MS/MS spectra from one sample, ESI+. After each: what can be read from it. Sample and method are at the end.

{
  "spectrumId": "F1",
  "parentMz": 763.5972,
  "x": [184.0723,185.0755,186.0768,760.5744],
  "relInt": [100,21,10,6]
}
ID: Best ion formula, uncertain: C41H84N2O8P+. RT = 440 s

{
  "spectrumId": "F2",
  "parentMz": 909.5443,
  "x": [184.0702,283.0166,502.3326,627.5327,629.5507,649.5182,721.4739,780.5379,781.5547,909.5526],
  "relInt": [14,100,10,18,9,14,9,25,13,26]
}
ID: Best ion formula, uncertain: C47H83NaO13P+. RT = 442 s

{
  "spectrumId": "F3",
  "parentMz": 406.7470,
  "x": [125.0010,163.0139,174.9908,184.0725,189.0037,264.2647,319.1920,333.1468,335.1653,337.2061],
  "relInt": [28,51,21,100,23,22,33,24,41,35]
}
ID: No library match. No confident formula. RT = 458 s

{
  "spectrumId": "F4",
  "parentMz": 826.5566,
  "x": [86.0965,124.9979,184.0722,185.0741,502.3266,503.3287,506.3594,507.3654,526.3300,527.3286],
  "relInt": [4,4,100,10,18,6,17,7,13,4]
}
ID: Best ion formula, uncertain: C45H81NO10P+. RT = 525 s.
Peak assignments: 502.3266 = C26H49NO6P+; 506.3594 = C26H53NO6P+; 526.3300 = C28H49NO6P+

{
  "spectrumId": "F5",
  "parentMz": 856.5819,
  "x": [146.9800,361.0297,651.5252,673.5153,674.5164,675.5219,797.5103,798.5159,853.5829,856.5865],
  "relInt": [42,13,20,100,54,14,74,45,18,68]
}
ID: Tentatively the lipid PC 40:6 (C48H84NO8P, [M+Na]+). RT = 606 s.
Peak assignments: 797.5103 = C45H75NaO8P+ loss of C3H9N; 798.5159 = C45H76NaO8P+•; 856.5865 = C48H84NNaO8P+ precursor

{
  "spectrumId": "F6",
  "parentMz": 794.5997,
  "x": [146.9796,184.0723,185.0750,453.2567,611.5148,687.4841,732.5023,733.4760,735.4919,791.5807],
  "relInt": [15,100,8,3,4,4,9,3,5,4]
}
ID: Best ion formula, uncertain: C46H85NO7P+. RT = 613 s

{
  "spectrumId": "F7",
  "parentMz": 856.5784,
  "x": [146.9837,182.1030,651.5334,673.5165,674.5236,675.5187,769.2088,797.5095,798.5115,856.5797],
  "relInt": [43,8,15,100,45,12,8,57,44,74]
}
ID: Tentatively the lipid PC 40:6 (C48H84NO8P, [M+Na]+). RT = 637 s.
Peak assignments: 146.9837 = C4H4O4P+; 182.1030 = C6H16NO5+; 797.5095 = C45H75NaO8P+ loss of C3H9N; 798.5115 = C45H76NaO8P+•; 856.5797 = C48H84NNaO8P+ precursor

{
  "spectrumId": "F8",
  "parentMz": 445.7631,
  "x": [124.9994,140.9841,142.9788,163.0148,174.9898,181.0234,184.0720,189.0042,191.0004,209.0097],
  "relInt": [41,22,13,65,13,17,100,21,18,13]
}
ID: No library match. No confident formula. RT = 732 s

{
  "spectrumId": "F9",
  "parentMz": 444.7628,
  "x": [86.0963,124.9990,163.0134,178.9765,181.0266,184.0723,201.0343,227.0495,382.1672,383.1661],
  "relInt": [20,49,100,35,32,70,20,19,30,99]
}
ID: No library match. No confident formula. Small ions: 86.0963 C5H12N+. RT = 736 s

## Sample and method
Instrument: impact
Method: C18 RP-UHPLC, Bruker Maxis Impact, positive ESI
Run type: blank
Title: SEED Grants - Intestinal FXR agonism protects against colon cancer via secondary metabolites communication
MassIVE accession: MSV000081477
